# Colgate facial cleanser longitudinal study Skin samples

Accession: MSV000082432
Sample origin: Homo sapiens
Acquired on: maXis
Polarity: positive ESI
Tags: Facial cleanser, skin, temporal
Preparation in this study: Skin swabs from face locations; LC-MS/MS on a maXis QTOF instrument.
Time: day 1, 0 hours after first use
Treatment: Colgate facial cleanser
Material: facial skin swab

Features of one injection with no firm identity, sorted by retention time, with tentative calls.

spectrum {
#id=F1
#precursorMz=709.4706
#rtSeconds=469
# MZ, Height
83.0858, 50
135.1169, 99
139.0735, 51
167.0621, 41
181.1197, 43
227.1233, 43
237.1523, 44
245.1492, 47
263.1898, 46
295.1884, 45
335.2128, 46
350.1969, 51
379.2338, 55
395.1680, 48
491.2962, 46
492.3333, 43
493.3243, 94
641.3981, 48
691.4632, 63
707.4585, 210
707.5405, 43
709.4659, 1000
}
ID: Losses from the precursor: H2O to 691.4632. By mass alone: 135.1169 C10H15+, 83.0858 C6H11+.

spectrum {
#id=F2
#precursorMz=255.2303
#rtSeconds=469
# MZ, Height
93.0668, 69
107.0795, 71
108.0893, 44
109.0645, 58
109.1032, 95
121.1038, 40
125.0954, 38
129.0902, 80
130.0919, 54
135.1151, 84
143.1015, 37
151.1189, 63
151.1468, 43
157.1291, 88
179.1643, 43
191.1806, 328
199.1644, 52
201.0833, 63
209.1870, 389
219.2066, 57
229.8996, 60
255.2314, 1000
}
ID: Ion formula probably C16H31O2+.

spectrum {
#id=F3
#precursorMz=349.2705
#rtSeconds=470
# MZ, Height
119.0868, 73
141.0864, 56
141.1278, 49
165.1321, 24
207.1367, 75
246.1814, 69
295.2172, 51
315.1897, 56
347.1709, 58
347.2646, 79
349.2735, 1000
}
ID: Ion formula probably C22H37O3+. A better scan would help confirm this.

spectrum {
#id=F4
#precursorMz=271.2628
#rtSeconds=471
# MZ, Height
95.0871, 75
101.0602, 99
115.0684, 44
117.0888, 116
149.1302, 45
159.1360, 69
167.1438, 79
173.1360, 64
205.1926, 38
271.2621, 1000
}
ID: Composition C17H35O2+; not identified further. A better scan would help confirm this.

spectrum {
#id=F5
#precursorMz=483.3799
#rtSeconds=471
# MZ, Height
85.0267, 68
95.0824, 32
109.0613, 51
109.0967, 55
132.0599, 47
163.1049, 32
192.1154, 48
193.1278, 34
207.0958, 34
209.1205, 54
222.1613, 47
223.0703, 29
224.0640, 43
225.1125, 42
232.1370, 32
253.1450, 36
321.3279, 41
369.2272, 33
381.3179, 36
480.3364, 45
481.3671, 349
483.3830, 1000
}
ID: Ion formula probably C30H52NaO3+. A better scan would help confirm this.

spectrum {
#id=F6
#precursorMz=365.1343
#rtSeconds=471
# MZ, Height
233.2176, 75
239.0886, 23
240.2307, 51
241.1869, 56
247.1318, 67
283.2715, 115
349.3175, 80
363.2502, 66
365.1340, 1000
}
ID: Ion formula probably C20H22NaO5+. A better scan would help confirm this.

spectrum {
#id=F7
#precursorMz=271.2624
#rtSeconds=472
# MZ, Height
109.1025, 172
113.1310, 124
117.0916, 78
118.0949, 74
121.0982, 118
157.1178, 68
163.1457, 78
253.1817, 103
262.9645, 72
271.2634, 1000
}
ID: Ion formula probably C17H35O2+.

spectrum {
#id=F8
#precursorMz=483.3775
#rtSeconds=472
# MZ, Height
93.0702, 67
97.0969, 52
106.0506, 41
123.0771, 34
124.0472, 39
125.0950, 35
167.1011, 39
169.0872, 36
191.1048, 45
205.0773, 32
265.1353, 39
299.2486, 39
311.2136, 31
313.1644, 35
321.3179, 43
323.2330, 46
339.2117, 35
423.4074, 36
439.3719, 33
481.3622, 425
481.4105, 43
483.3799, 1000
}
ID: Ion formula probably C30H52NaO3+. A better scan would help confirm this.
